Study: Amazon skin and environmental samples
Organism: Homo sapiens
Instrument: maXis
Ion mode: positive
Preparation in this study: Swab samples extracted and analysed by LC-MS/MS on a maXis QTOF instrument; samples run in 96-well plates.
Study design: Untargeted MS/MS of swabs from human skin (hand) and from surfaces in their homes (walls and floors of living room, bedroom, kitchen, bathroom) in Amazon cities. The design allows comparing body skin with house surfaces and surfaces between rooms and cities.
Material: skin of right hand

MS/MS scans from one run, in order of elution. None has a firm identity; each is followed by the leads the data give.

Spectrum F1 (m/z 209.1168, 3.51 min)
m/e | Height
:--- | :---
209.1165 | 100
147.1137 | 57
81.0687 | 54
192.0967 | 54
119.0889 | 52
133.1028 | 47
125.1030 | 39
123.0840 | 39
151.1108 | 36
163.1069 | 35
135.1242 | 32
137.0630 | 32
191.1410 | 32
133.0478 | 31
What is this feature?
Best ion formula, uncertain: C12H17O3+. Some main peaks are unassigned, so the spectrum may be mixed.

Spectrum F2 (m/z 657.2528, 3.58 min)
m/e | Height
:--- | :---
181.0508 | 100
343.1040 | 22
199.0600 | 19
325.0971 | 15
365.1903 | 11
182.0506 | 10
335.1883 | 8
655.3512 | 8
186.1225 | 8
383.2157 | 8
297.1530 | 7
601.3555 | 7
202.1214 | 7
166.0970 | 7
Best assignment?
Best ion formula, uncertain: C34H41O13+. A better scan would help confirm this.
Fragment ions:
- 365.1903 C27H25O+
- 343.1040 C15H19O9+
- 297.1530 C12H25O8+
- 199.0600 C9H11O5+
- 181.0508 C9H9O4+

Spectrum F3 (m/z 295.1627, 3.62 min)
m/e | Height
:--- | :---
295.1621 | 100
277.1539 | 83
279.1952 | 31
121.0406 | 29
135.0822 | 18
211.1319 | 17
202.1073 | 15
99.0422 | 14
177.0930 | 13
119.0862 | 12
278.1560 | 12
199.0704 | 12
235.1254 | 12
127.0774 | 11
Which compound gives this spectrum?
Best ion formula, uncertain: C13H24N2NaO4+. This ion alone may not settle the call.

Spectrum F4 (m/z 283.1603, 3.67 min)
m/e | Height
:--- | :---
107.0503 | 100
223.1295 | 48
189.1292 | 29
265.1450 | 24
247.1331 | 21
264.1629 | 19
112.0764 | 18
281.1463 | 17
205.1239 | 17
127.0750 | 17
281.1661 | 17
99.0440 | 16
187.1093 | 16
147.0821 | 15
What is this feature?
Fragments with one fitting formula: 112.0764 C6H10NO+.

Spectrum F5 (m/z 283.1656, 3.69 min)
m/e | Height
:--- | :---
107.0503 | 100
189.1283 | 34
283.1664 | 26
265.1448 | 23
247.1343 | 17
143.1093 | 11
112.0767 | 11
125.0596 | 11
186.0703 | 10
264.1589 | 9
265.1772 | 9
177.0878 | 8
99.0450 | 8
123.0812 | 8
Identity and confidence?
Fragments with one fitting formula: 123.0812 C8H11O+, 112.0767 C6H10NO+, 99.0450 C5H7O2+.

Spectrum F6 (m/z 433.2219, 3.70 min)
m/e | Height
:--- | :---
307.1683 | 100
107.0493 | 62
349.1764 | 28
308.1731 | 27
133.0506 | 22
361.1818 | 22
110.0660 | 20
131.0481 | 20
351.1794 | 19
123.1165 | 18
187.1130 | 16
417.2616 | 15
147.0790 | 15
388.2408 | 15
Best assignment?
Likely formula C24H32O7 ([M+H]+, ion C24H33O7+). A better scan would help confirm this.
Fragment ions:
- 361.1818 C24H25O3+ (H8O4 lost)
- 351.1794 C19H27O6+ (C5H6O lost)
- 307.1683 C21H23O2+ (C3H10O5 lost)
- 187.1130 C13H15O+
- 133.0506 C5H9O4+
- 131.0481 C9H7O+
- 123.1165 C9H15+
- 107.0493 C7H7O+

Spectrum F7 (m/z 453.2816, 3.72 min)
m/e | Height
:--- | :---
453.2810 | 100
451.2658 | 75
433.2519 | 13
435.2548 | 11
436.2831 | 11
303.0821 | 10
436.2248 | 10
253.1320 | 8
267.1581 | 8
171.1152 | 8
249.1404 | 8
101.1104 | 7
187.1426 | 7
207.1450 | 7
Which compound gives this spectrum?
No confident match or formula.

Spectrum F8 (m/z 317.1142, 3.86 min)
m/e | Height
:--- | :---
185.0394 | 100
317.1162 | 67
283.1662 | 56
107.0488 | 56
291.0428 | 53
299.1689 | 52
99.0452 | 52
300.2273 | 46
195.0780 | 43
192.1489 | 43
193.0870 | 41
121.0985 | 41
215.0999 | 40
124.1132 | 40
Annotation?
Best ion formula, uncertain: C19H18NaO3+. This ion alone may not settle the call. Some main peaks are unassigned, so the spectrum may be mixed.
